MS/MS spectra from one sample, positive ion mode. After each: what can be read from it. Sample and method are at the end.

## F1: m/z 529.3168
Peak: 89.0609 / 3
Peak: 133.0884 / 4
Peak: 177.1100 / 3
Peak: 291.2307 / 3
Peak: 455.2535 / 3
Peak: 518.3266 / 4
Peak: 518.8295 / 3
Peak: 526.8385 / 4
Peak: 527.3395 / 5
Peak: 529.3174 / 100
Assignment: Ion formula probably C31H45O7+. This scan alone may not settle the call. Observed at 373 s.

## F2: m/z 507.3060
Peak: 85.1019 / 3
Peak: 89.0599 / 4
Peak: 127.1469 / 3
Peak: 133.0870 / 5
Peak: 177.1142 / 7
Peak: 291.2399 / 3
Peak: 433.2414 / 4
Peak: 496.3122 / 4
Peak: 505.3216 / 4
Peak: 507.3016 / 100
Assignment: Small ions: 89.0599 C4H9O2+, 85.1019 C6H13+. Possible markers: 89.0599 (polyethylene glycol unit). No formula scored well. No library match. Observed at 373 s.

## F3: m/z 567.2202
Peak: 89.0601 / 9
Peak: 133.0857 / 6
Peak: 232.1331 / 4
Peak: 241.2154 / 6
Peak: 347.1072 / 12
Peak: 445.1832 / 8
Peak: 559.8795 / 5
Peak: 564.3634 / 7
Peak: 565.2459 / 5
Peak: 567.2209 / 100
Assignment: Ion formula probably C29H36NaO10+. This scan alone may not settle the call. Observed at 374 s.

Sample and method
Sample origin: Homo sapiens
Instrument: maXis
Preparation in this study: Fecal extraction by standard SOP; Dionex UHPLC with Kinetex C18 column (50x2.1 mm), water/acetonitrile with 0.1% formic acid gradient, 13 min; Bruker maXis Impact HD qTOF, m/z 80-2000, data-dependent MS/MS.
Sample: material: feces
Title: Danone fermentation study
Tags: fecal, fermentation, fermented foods
